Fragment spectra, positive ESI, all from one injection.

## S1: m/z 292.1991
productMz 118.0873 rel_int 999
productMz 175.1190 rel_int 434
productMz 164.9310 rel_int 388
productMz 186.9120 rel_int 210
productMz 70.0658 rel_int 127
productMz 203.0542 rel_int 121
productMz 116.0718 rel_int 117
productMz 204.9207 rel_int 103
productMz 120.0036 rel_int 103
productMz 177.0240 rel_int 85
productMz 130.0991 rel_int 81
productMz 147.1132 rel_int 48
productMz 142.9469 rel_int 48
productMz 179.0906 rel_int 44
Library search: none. No formula scored well. By mass alone: 118.0873 C5H12NO2+, 116.0718 C5H10NO2+, 70.0658 C4H8N+. Eluted at 0.2 min.

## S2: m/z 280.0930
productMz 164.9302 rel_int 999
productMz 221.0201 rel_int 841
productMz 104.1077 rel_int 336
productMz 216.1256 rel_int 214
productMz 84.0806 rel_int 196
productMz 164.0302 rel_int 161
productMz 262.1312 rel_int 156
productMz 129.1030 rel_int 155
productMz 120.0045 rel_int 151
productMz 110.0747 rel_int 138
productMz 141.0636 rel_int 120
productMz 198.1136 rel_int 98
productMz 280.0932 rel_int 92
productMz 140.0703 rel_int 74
Ion formula probably C8H20NNaO6P+. Eluted at 0.2 min.

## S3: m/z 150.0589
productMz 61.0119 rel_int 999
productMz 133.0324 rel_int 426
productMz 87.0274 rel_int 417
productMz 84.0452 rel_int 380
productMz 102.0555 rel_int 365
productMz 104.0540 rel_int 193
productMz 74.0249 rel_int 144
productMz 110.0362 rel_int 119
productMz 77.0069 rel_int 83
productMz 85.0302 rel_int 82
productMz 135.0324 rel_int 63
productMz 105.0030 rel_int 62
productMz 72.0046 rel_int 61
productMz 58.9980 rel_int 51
Likely Methionine, CSCCC(N)C(=O)O (C5H11NO2S, [M+H]+). Likely class: Carboxylic acids and derivatives. A better scan would help confirm this. Eluted at 0.3 min.
Chance of each structure for C5H11NO2S [M+H]+: 0.88 Methionine, CSCCC(N)C(=O)O; 0.12 none of these
Peak formulas, by exact mass: 133.0324 C5H9O2S+ loss of NH3; 104.0540 C4H10NS+ loss of CH2O2; 102.0555 C4H8NO2+ loss of CH4S; 87.0274 C4H7S+ loss of CH5NO2; 84.0452 C4H6NO+ loss of CH6OS; 74.0249 C2H4NO2+ loss of C3H8S; 61.0119 C2H5S+ loss of C3H7NO2

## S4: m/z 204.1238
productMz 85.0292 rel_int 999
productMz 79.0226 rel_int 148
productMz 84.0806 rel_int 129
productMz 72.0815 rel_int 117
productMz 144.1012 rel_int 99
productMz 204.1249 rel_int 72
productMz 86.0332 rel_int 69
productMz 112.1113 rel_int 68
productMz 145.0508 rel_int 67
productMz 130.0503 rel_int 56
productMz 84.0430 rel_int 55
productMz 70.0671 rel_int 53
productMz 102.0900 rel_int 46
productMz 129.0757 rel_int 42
Composition C9H18NO4+; not identified further. A better scan would help confirm this. Eluted at 0.3 min.
Chance of each structure for C9H18NO4 [M+H]+: 0.28 Acetylcarnitine, CC(=O)OC(CC(=O)O)C[N+](C)(C)C; 0.72 none of these
Peak formulas, by exact mass: 204.1249 precursor; 145.0508 C6H9O4+ loss of C3H9N; 130.0503 C5H8NO3+ loss of C4H10O; 85.0292 C4H5O2+; 84.0806 C5H10N+; 72.0815 C4H10N+

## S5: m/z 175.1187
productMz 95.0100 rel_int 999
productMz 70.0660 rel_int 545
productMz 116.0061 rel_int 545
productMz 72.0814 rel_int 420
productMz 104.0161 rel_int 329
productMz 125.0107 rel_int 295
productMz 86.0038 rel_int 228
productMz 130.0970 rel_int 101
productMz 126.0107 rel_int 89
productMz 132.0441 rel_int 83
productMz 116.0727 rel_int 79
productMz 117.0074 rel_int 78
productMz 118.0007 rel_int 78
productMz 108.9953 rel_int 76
Composition C6H15N4O2+; not identified further. Eluted at 0.3 min.

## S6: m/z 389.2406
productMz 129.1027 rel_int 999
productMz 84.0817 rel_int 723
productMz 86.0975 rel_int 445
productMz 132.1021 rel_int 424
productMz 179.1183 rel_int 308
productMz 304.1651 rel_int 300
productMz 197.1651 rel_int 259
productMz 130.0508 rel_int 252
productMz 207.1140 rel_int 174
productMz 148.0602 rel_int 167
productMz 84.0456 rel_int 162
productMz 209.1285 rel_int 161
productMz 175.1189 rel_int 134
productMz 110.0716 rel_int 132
C17H33N4O6+; most likely C17H32N4O6 as [M+H]+. No structure assigned. Eluted at 0.3 min.
Chance of each structure for C17H32N4O6 [M+H]+: 0.18 Lys-Ile-Glu, CCC(C)C(NC(=O)C(N)CCCCN)C(=O)NC(CCC(=O)O)C(=O)O; 0.09 Lys-Leu-Glu, CC(C)CC(NC(=O)C(N)CCCCN)C(=O)NC(CCC(=O)O)C(=O)O; 0.73 none of these
Peak formulas, by exact mass: 209.1285 C11H17N2O2+; 207.1140 C11H15N2O2+; 197.1651 C11H21N2O+; 179.1183 C10H15N2O+; 175.1189 C6H15N4O2+; 148.0602 C5H10NO4+; 132.1021 C6H14NO2+; 130.0508 C5H8NO3+; 129.1027 C6H13N2O+; 110.0716 C5H8N3+; 86.0975 C5H12N+; 84.0817 C5H10N+; 84.0456 C4H6NO+

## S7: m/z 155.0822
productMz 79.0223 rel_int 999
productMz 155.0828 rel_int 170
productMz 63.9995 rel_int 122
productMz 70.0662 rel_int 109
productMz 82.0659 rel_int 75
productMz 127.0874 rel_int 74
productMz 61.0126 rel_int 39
Composition C7H11N2O2+; not identified further. Much of the strong signal is not assigned to this ion. Eluted at 0.4 min.

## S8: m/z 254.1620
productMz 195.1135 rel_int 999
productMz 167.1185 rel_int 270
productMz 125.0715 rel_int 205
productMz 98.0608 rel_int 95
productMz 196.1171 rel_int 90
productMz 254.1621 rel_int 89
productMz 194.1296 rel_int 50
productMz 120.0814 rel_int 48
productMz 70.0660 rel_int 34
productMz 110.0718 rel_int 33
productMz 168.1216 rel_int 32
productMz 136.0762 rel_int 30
Tentatively Verpacamide A, NC(N)=NCCCC1NC(=O)C2CCCN2C1=O or a related isomer (C11H19N5O2, [M+H]+). Eluted at 0.4 min.
Chance of each structure for C11H19N5O2 [M+H]+: 0.68 Verpacamide A, NC(N)=NCCCC1NC(=O)C2CCCN2C1=O; 0.32 none of these
Peak formulas, by exact mass: 254.1621 precursor; 195.1135 C10H15N2O2+ loss of CH5N3; 194.1296 C10H16N3O+ loss of CH4N2O; 167.1185 C9H15N2O+ loss of C2H5N3O; 125.0715 C6H9N2O+; 120.0814 C8H10N+; 98.0608 C5H8NO+

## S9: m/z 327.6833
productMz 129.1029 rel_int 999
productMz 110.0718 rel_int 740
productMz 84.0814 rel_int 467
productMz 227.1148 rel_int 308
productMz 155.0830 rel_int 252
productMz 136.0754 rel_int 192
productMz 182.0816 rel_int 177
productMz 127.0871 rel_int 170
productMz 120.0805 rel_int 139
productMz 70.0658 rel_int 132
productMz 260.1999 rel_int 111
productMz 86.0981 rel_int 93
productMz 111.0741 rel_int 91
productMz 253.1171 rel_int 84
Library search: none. No formula scored well. By mass alone: 120.0805 C8H10N+, 84.0814 C5H10N+, 70.0658 C4H8N+. Commonly read as 84.0814 (lysine or pipecolate immonium), though other structures fit. Eluted at 0.4 min.

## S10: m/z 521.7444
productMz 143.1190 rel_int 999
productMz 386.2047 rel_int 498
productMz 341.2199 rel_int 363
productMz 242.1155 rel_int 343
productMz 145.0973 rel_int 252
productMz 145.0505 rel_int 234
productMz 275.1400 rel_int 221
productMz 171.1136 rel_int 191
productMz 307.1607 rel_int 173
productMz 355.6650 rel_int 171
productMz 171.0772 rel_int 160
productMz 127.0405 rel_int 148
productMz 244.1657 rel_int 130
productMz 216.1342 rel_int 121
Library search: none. No formula scored well. By mass alone: 171.0772 C7H11N2O3+, 145.0973 C6H13N2O2+, 143.1190 C7H15N2O+. Eluted at 0.5 min.

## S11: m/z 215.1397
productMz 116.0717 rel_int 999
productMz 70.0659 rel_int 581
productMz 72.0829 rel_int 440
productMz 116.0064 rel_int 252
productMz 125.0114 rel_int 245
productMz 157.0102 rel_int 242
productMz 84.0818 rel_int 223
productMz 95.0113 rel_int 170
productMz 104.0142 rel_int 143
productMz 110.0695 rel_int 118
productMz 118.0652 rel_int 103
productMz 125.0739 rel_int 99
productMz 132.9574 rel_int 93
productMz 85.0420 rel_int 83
C10H19N2O3+; most likely C10H18N2O3 as [M+H]+. No structure assigned. Eluted at 0.5 min.
Chance of each structure for C10H18N2O3 [M+H]+: 0.11 Valylproline, CC(C)C(N)C(=O)N1CCCC1C(=O)O; 0.89 none of these
Peak formulas, by exact mass: 118.0652 C8H8N+ loss of C2H11NO3; 116.0717 C5H10NO2+ loss of C5H9NO; 84.0818 C5H10N+; 70.0659 C4H8N+

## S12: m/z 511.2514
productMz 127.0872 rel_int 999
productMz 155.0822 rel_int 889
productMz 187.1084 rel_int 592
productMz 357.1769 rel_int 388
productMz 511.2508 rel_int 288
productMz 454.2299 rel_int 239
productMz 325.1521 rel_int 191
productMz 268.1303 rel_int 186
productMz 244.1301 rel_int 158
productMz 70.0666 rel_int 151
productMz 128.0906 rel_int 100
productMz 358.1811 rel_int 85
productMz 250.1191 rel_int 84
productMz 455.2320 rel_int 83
Tentatively CC(NC(=O)C1CCCN1C(=O)CNC(=O)C1CC(O)CN1C(=O)C1CCCN1C(=O)CN)C(=O)O or a related isomer (C22H34N6O8, [M+H]+). Likely class: Polypeptides. Eluted at 0.5 min.
Chance of each structure for C22H34N6O8 [M+H]+: 0.62 CC(NC(=O)C1CCCN1C(=O)CNC(=O)C1CC(O)CN1C(=O)C1CCCN1C(=O)CN)C(=O)O; 0.38 none of these
Peak formulas, by exact mass: 511.2508 precursor; 454.2299 C20H32N5O7+ loss of C2H3NO; 357.1769 C15H25N4O6+; 325.1521 C14H21N4O5+; 268.1303 C12H18N3O4+; 250.1191 C12H16N3O3+; 244.1301 C10H18N3O4+; 187.1084 C8H15N2O3+; 155.0822 C7H11N2O2+; 127.0872 C6H11N2O+

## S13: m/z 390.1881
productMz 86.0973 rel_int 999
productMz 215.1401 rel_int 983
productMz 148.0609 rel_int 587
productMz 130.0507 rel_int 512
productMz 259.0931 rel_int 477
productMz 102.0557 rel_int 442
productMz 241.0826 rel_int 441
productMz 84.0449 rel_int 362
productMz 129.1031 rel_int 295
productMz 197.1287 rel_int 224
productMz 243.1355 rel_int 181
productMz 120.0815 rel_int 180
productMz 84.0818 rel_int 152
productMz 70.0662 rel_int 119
Tentatively Leu-Glu-Glu, CC(C)CC(N)C(=O)NC(CCC(=O)O)C(=O)NC(CCC(=O)O)C(=O)O or a related isomer (C16H27N3O8, [M+H]+). Eluted at 0.6 min.
Chance of each structure for C16H27N3O8 [M+H]+: 0.40 Leu-Glu-Glu, CC(C)CC(N)C(=O)NC(CCC(=O)O)C(=O)NC(CCC(=O)O)C(=O)O; 0.06 Ile-Glu-Glu, CCC(C)C(N)C(=O)NC(CCC(=O)O)C(=O)NC(CCC(=O)O)C(=O)O; 0.54 none of these
Peak formulas, by exact mass: 259.0931 C10H15N2O6+; 243.1355 C11H19N2O4+; 241.0826 C10H13N2O5+; 215.1401 C10H19N2O3+; 197.1287 C10H17N2O2+; 148.0609 C5H10NO4+; 130.0507 C5H8NO3+; 129.1031 C6H13N2O+; 120.0815 C8H10N+; 102.0557 C4H8NO2+; 86.0973 C5H12N+; 84.0818 C5H10N+; 84.0449 C4H6NO+; 70.0662 C4H8N+

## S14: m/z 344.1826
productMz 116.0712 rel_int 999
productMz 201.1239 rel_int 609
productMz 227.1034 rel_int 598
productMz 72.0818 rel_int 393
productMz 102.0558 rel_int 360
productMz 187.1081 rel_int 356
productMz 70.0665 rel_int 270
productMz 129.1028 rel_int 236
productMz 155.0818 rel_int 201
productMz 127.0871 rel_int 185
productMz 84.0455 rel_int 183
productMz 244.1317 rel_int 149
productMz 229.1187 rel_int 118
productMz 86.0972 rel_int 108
Tentatively Glu-Val-Pro, CC(C)C(NC(=O)C(N)CCC(=O)O)C(=O)N1CCCC1C(=O)O or a related isomer (C15H25N3O6, [M+H]+). Eluted at 0.6 min.
Chance of each structure for C15H25N3O6 [M+H]+: 0.54 Glu-Val-Pro, CC(C)C(NC(=O)C(N)CCC(=O)O)C(=O)N1CCCC1C(=O)O; 0.46 none of these
Peak formulas, by exact mass: 229.1187 C10H17N2O4+; 227.1034 C10H15N2O4+; 201.1239 C9H17N2O3+; 187.1081 C8H15N2O3+; 155.0818 C7H11N2O2+; 129.1028 C6H13N2O+; 127.0871 C6H11N2O+; 116.0712 C5H10NO2+; 102.0558 C4H8NO2+; 86.0972 C5H12N+; 84.0455 C4H6NO+; 72.0818 C4H10N+

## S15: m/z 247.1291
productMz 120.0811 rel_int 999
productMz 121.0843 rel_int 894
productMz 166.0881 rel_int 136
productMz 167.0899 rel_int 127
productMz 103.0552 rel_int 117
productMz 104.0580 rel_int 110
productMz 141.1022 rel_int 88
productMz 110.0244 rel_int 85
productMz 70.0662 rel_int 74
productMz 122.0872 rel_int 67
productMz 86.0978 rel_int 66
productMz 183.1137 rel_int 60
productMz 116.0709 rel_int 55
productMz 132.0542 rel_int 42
Tentatively aspartylleucine, CC(C)CC(NC(=O)C(N)CC(=O)O)C(=O)O or a related isomer (C10H18N2O5, [M+H]+). Likely class: Carboxylic acids and derivatives. Eluted at 0.6 min.
Chance of each structure for C10H18N2O5 [M+H]+: 0.24 aspartylleucine, CC(C)CC(NC(=O)C(N)CC(=O)O)C(=O)O; 0.76 none of these
Peak formulas, by exact mass: 183.1137 C9H15N2O2+ loss of CH2O2 + H2O; 141.1022 C7H13N2O+; 120.0811 C8H10N+; 116.0709 C5H10NO2+; 110.0244 C5H4NO2+; 103.0552 C8H7+; 70.0662 C4H8N+

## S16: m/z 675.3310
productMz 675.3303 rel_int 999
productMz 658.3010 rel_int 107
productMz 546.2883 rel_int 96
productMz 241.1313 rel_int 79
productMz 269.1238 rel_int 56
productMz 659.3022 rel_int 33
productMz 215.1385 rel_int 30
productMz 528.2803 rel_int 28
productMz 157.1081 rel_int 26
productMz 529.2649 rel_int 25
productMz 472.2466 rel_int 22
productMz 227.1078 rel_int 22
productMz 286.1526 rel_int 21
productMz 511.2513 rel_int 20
C27H47N8O12+; most likely C27H46N8O12 as [M+H]+. No structure assigned. Eluted at 0.6 min.
Chance of each structure for C27H46N8O12 [M+H]+: 0.16 CC(C)CC(NC(=O)C(CCC(=O)O)NC(=O)C(N)CCCN=C(N)N)C(=O)NC(CCC(=O)O)C(=O)NC(CCC(=O)O)C(=O)O; 0.05 CCC(C)C(NC(=O)C(CCC(=O)O)NC(=O)C(N)CCCNC(=N)N)C(=O)NC(CCC(=O)O)C(=O)NC(CCC(=O)O)C(=O)O (in silico); 0.79 none of these
Peak formulas, by exact mass: 286.1526 C11H20N5O4+; 269.1238 C10H21O8+; 241.1313 C10H17N4O3+; 227.1078 C15H15O2+

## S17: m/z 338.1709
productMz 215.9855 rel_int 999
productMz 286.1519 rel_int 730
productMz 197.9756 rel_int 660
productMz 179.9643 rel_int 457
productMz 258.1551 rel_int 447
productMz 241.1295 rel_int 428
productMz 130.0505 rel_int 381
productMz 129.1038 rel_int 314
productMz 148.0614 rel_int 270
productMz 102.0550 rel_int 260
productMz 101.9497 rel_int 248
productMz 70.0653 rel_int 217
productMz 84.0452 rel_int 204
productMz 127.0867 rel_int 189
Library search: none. No formula scored well. By mass alone: 130.0505 C5H8NO3+, 102.0550 C4H8NO2+, 84.0452 C4H6NO+, 70.0653 C4H8N+. Commonly read as 84.0452 (glutamate or glutamine fragment), 70.0653 (proline immonium), though other structures fit. Eluted at 0.7 min.

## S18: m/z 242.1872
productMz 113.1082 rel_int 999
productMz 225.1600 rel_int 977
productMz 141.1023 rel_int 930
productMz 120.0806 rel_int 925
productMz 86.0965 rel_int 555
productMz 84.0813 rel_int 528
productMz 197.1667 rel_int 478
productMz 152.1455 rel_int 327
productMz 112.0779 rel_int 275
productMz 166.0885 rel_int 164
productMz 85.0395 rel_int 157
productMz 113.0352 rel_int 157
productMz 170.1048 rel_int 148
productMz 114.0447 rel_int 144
Ion formula probably C12H24N3O2+. Eluted at 0.7 min.
Chance of each structure for C12H23N3O2 [M+H]+: 0.13 3-(4-aminobutyl)-6-(2-methylpropyl)piperazine-2,5-dione, CC(C)CC1NC(=O)C(CCCCN)NC1=O; 0.87 none of these
Peak formulas, by exact mass: 225.1600 C12H21N2O2+ loss of NH3; 197.1667 C11H21N2O+ loss of CH3NO; 141.1023 C7H13N2O+; 120.0806 C8H10N+; 113.1082 C6H13N2+; 113.0352 C4H5N2O2+; 86.0965 C5H12N+; 85.0395 C3H5N2O+; 84.0813 C5H10N+

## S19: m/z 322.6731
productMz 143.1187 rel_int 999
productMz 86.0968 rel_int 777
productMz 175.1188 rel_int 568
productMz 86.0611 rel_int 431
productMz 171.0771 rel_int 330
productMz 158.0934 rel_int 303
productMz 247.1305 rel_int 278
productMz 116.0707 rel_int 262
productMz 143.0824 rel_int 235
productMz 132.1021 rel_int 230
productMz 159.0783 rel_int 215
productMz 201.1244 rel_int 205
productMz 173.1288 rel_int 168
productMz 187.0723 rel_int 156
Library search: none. No formula scored well. By mass alone: 116.0707 C5H10NO2+, 86.0968 C5H12N+, 86.0611 C4H8NO+. Commonly read as 86.0968 (leucine or isoleucine immonium), though other structures fit. Eluted at 0.7 min.

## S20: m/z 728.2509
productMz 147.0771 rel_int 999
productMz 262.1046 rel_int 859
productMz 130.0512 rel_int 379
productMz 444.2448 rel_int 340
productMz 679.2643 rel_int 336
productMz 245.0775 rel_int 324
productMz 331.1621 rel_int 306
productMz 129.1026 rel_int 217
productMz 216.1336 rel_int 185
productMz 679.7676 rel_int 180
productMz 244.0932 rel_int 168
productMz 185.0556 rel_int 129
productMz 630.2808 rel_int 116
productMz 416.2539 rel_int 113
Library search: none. No formula scored well. By mass alone: 147.0771 C5H11N2O3+, 130.0512 C5H8NO3+. Eluted at 0.8 min.

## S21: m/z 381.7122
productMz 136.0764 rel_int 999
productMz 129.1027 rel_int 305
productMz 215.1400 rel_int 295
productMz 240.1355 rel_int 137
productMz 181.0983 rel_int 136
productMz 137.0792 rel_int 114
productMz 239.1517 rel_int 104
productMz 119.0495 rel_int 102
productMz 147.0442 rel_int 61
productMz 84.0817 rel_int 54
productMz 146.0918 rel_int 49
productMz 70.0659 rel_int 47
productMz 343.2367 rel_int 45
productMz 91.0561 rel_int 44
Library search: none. No formula scored well. By mass alone: 136.0764 C8H10NO+, 84.0817 C5H10N+. Commonly read as 136.0764 (tyrosine immonium), though other structures fit. Eluted at 0.8 min.

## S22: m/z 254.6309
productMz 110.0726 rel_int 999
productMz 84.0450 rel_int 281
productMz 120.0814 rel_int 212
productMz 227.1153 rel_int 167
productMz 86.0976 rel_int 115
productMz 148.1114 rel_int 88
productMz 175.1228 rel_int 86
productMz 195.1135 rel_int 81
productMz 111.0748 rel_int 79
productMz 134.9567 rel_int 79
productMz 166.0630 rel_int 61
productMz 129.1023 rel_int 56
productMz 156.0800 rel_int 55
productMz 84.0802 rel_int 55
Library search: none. No formula scored well. Eluted at 0.8 min.

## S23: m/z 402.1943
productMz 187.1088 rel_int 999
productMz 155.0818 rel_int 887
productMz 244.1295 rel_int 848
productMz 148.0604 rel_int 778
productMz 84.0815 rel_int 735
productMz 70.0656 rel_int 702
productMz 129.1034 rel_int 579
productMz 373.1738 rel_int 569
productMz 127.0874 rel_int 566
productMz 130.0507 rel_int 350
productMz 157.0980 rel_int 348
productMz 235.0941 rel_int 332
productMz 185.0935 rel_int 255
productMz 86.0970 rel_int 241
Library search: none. No formula scored well. By mass alone: 157.0980 C7H13N2O2+, 130.0507 C5H8NO3+, 129.1034 C6H13N2O+, 127.0874 C6H11N2O+, 86.0970 C5H12N+, 84.0815 C5H10N+, 70.0656 C4H8N+. Commonly read as 86.0970 (leucine or isoleucine immonium), 84.0815 (lysine or pipecolate immonium), 70.0656 (proline immonium), though other structures fit. Eluted at 0.8 min.

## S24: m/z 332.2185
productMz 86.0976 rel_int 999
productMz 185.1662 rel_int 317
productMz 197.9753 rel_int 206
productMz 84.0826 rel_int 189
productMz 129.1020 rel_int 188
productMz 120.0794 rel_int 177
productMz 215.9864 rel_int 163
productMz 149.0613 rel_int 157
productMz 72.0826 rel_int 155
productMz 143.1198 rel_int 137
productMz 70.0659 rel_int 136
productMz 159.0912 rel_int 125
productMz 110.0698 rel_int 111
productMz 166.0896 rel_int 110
C15H30N3O5+; most likely C15H29N3O5 as [M+H]+. No structure assigned. Eluted at 0.9 min.
Chance of each structure for C15H29N3O5 [M+H]+: 0.15 Marimastat, CNC(=O)C(NC(=O)C(CC(C)C)C(O)C(=O)NO)C(C)(C)C; 0.04 Ile-Ser-Ile, CCC(C)C(N)C(=O)NC(CO)C(=O)NC(C(=O)O)C(C)CC; 0.04 Ile-Ile-Ser, CCC(C)C(N)C(=O)NC(C(=O)NC(CO)C(=O)O)C(C)CC; 0.04 Ile-Leu-Ser, CCC(C)C(N)C(=O)NC(CC(C)C)C(=O)NC(CO)C(=O)O; 0.03 Leu-Ser-Ile, CCC(C)C(NC(=O)C(CO)NC(=O)C(N)CC(C)C)C(=O)O; 0.70 none of these
Peak formulas, by exact mass: 185.1662 C10H21N2O+; 149.0613 C9H9O2+; 129.1020 C6H13N2O+; 86.0976 C5H12N+; 70.0659 C4H8N+

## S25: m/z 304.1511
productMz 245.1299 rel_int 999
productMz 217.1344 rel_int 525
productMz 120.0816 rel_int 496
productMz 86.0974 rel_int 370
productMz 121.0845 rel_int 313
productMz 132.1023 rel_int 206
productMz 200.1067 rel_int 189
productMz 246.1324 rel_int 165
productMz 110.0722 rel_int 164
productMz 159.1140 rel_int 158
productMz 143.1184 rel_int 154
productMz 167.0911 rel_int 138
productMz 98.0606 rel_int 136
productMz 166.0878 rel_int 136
Ion formula probably C12H22N3O6+. A better scan would help confirm this. Eluted at 0.9 min.
Chance of each structure for C12H21N3O6 [M+H]+: 0.06 Gly-Asp-Leu, CC(C)CC(NC(=O)C(CC(=O)O)NC(=O)CN)C(=O)O; 0.04 Asp-Gly-Ile, CCC(C)C(NC(=O)CNC(=O)C(N)CC(=O)O)C(=O)O; 0.04 Asp-Gly-Leu, CC(C)CC(NC(=O)CNC(=O)C(N)CC(=O)O)C(=O)O; 0.86 none of these
Peak formulas, by exact mass: 166.0878 C9H12NO2+; 159.1140 C7H15N2O2+; 143.1184 C7H15N2O+; 132.1023 C6H14NO2+; 120.0816 C8H10N+; 110.0722 C5H8N3+; 98.0606 C5H8NO+; 86.0974 C5H12N+

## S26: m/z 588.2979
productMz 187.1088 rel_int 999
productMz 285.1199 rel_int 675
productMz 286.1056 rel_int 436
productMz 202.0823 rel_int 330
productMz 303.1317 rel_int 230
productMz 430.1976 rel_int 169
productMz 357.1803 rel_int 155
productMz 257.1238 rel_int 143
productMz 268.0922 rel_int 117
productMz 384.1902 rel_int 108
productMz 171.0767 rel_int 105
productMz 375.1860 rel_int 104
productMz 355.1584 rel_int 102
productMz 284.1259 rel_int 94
Ion formula probably C24H42N7O10+. Eluted at 1.0 min.
Peak formulas, by exact mass: 430.1976 C22H28N3O6+; 375.1860 C10H27N6O9+; 355.1584 C10H23N6O8+; 303.1317 C11H19N4O6+; 257.1238 C9H21O8+; 202.0823 C7H12N3O4+; 187.1088 C8H15N2O3+; 171.0767 C7H11N2O3+

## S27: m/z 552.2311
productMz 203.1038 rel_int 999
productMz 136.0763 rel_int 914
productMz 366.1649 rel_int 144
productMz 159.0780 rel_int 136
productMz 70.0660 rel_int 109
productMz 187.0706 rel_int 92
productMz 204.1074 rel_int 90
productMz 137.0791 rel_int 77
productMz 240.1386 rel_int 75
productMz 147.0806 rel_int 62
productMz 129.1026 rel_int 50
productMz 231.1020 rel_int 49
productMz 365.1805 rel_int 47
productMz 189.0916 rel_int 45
Tentatively CC(NC(=O)C(N)CC(=O)O)C(=O)NC(Cc1ccc(O)cc1)C(=O)N1CCCC1C(=O)NC(CO)C(=O)O or a related isomer (C24H33N5O10, [M+H]+). Eluted at 1.1 min.
Chance of each structure for C24H33N5O10 [M+H]+: 0.24 CC(NC(=O)C(N)CC(=O)O)C(=O)NC(Cc1ccc(O)cc1)C(=O)N1CCCC1C(=O)NC(CO)C(=O)O; 0.03 NCC(=O)NC(CCC(=O)O)C(=O)NC(Cc1ccc(O)cc1)C(=O)N1CCCC1C(=O)NC(CO)C(=O)O (in silico); 0.73 none of these
Peak formulas, by exact mass: 240.1386 C16H18NO+; 231.1020 C14H15O3+; 203.1038 C8H15N2O4+; 189.0916 C12H13O2+; 159.0780 C6H11N2O3+; 147.0806 C10H11O+; 136.0763 C8H10NO+; 129.1026 C6H13N2O+; 70.0660 C4H8N+

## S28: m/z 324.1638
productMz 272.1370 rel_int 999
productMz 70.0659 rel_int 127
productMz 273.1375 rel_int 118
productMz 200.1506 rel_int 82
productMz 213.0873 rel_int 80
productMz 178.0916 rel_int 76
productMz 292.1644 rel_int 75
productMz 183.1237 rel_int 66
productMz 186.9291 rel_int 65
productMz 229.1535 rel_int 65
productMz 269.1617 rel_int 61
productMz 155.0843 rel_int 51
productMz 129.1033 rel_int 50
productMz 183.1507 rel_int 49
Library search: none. No formula scored well. By mass alone: 129.1033 C6H13N2O+, 70.0659 C4H8N+. Eluted at 1.1 min.

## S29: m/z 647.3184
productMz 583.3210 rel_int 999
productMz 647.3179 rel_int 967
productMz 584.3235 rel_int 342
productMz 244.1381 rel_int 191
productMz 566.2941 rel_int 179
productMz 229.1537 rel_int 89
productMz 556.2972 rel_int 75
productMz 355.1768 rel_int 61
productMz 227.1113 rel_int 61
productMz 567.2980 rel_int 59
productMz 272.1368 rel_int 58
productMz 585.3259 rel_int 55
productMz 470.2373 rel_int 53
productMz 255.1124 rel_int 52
Ion formula probably C26H47N8O9S+. Eluted at 1.1 min.
Peak formulas, by exact mass: 647.3179 precursor; 583.3210 C25H43N8O8+ loss of CH4OS; 566.2941 C25H40N7O8+ loss of CH7NOS; 556.2972 C25H42N5O9+ loss of CH5N3S; 272.1368 C10H18N5O4+

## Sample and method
Species: Akkermansia muciniphila
Acquired on: impact HD
Preparation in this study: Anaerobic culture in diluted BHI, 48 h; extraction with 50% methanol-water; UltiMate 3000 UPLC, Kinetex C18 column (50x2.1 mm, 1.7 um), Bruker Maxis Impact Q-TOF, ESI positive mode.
Study design: Four human gut bacteria were grown anaerobically for 48 h in diluted BHI medium, some with a mix of reference chemical compounds added. Extracts were analysed by LC-MS/MS to find microbial biotransformation of the compounds. Uninoculated medium controls are included.
Sample metadata: extract: methanol-water (1:1); treatment: reference chemical compound mix; material: bacterial culture; setting: anaerobic; medium: diluted BHI; strain: ATCC BAA-835; time: 48 h
Data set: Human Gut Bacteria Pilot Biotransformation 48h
